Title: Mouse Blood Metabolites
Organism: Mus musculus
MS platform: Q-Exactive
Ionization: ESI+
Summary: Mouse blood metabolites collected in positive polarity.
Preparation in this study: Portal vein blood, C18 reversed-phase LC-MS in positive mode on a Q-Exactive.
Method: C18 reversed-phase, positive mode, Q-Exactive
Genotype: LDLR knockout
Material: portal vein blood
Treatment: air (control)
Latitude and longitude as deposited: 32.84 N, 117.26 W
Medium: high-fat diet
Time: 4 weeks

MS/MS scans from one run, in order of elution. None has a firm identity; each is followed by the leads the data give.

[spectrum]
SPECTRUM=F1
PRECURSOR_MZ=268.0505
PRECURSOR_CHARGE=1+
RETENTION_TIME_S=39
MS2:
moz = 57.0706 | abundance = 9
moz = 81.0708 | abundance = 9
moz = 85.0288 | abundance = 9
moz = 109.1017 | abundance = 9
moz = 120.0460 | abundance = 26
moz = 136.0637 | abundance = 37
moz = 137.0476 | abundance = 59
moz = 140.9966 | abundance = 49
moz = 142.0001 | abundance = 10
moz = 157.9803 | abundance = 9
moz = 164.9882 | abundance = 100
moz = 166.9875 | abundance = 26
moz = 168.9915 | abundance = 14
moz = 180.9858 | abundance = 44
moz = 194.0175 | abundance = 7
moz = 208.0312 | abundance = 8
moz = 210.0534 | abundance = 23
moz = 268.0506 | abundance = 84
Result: Likely metal adduct ion. Estimated probability 0.51.

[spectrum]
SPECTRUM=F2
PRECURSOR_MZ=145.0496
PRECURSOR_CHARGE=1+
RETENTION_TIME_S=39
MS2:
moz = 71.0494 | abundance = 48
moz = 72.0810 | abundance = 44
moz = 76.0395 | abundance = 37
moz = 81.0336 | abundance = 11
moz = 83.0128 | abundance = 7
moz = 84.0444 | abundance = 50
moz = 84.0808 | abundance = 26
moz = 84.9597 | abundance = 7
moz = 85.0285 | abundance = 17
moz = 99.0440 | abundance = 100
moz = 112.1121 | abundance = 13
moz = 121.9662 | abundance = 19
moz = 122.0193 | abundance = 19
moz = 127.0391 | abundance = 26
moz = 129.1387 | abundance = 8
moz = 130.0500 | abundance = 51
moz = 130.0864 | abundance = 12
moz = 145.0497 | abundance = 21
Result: Precursor loses H2O to 127.0391, CH2O2 to 99.0440, C2H4O2 to 85.0285, C2H2O3 to 71.0494. Small ions: 85.0285 C4H5O2+, 84.0444 C4H6NO+, 83.0128 C4H3O2+, 76.0395 C2H6NO2+.

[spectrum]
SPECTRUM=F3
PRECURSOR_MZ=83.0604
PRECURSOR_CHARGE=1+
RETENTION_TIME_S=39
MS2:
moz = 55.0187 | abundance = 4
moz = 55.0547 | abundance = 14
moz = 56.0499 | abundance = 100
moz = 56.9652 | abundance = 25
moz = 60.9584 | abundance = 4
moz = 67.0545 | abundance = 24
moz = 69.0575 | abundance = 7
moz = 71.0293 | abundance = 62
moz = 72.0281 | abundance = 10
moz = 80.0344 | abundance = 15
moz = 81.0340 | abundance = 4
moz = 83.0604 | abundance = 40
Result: Composition C4H7N2+; not identified further. A better scan would help confirm this.

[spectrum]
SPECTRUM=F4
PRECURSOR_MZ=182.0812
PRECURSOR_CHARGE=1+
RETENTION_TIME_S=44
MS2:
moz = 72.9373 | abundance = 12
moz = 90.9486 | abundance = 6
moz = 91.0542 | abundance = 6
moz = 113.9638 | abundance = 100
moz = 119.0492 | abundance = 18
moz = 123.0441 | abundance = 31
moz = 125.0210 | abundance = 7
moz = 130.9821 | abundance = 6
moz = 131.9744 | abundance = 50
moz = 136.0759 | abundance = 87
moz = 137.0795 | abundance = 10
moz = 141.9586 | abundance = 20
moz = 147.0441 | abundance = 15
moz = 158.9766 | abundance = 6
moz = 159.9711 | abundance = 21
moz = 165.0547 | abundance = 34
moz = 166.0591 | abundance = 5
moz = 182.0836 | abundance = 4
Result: Composition C9H12NO3+; not identified further. Much of the strong signal is not assigned to this ion.

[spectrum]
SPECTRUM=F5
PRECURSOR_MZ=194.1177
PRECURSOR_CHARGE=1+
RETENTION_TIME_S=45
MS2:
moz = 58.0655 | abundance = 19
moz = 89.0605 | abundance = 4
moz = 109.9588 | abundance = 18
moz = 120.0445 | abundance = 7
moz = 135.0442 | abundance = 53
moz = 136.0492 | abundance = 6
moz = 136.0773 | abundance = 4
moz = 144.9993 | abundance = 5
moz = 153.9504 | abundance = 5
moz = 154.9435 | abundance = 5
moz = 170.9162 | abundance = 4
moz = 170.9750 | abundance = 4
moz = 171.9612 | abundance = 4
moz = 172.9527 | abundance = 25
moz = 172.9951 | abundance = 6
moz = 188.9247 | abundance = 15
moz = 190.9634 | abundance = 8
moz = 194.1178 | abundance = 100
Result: Best ion formula, uncertain: C11H16NO2+.

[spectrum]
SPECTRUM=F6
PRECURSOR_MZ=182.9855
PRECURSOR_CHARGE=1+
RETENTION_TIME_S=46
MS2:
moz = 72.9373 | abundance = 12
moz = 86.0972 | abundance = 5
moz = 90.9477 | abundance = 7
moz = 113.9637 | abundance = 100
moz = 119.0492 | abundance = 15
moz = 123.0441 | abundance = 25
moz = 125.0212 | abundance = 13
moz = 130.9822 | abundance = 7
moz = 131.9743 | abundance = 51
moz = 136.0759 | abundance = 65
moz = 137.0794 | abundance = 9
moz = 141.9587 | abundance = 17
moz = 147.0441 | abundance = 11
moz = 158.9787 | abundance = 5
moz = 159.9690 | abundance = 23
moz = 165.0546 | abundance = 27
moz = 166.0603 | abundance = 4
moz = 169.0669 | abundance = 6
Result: Probably not a sample metabolite as such: iron adduct ion, FeC5H7N2O2+. Estimated probability 0.77.

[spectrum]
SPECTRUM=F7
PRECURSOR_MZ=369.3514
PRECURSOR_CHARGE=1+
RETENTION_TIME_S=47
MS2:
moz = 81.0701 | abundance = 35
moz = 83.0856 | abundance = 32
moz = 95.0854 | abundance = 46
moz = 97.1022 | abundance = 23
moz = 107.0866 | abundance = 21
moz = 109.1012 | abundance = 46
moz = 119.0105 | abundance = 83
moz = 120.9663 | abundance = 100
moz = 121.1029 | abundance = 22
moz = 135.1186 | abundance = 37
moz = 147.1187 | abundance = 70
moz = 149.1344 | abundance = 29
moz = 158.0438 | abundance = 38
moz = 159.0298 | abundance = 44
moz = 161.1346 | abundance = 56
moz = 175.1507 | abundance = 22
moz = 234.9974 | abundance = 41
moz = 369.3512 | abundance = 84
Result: Composition C27H45+; not identified further. A better scan would help confirm this. Much of the strong signal is not assigned to this ion.

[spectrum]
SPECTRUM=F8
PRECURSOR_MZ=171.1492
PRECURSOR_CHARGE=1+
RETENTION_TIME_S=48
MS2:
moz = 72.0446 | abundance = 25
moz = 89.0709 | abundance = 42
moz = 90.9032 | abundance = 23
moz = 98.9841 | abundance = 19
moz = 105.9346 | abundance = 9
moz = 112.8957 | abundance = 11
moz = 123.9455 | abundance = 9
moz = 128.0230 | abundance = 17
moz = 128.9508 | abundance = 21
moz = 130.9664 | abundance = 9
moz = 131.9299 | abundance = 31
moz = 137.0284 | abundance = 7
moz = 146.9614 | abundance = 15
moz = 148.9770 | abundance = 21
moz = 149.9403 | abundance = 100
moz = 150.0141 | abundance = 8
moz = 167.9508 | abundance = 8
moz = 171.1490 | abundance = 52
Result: Best ion formula, uncertain: C9H19N2O+. Much of the strong signal is not assigned to this ion.
